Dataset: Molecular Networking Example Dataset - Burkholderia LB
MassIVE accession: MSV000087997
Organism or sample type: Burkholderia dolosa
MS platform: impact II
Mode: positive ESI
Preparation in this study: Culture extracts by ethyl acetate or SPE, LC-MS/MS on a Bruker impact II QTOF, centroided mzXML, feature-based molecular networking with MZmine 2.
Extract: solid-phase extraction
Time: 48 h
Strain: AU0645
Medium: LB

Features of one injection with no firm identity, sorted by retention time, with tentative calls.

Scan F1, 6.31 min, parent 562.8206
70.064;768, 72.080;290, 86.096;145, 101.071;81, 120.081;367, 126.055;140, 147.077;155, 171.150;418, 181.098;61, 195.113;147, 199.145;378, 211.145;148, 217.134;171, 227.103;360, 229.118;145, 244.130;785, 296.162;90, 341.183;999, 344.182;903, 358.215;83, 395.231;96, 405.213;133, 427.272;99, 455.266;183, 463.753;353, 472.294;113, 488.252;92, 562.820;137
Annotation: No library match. No confident formula. Low-mass fragments fit 101.071 C4H9N2O+, 86.096 C5H12N+, 72.080 C4H10N+, 70.064 C4H8N+.

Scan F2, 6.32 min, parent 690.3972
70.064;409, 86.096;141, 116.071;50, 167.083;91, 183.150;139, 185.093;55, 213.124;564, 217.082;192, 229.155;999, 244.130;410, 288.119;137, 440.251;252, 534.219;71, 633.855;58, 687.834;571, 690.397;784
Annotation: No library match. No confident formula. Low-mass fragments fit 116.071 C5H10NO2+, 86.096 C5H12N+, 70.064 C4H8N+.

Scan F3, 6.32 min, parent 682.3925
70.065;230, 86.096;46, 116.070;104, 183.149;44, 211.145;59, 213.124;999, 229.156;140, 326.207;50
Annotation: Ion formula probably C35H52N7O7+. Confidence 0.64.
Assigned peaks: 229.156 C11H21N2O3+; 213.124 C10H17N2O3+; 211.145 C11H19N2O2+; 183.149 C10H19N2O+; 116.070 C5H10NO2+; 86.096 C5H12N+; 70.065 C4H8N+

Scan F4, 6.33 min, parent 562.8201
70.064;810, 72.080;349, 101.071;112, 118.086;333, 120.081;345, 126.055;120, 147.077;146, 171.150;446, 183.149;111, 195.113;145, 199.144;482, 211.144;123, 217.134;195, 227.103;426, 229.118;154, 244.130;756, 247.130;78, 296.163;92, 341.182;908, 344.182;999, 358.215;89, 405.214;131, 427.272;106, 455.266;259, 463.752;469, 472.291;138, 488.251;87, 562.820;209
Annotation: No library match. No confident formula. Low-mass fragments fit 118.086 C5H12NO2+, 101.071 C4H9N2O+, 72.080 C4H10N+, 70.064 C4H8N+.

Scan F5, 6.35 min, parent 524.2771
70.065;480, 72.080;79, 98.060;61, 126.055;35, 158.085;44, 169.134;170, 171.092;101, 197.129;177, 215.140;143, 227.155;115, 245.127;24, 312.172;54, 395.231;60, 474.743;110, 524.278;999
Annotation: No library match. No confident formula. Low-mass fragments fit 72.080 C4H10N+, 70.065 C4H8N+.

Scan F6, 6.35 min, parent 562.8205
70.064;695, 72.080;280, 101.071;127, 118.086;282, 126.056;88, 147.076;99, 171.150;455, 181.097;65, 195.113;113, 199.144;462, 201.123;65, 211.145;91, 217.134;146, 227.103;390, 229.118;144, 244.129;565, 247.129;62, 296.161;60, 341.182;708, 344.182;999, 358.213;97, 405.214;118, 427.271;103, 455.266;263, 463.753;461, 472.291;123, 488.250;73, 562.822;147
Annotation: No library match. No confident formula. Low-mass fragments fit 118.086 C5H12NO2+, 101.071 C4H9N2O+, 72.080 C4H10N+, 70.064 C4H8N+.

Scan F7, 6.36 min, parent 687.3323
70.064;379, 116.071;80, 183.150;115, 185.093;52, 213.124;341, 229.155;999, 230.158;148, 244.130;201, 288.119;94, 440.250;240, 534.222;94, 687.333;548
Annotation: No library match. No confident formula. Low-mass fragments fit 116.071 C5H10NO2+, 70.064 C4H8N+.

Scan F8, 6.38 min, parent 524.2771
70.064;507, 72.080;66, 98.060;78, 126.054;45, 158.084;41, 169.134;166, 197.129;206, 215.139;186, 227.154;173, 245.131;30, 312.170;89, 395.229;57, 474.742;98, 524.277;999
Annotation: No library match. No confident formula. Low-mass fragments fit 72.080 C4H10N+, 70.064 C4H8N+.
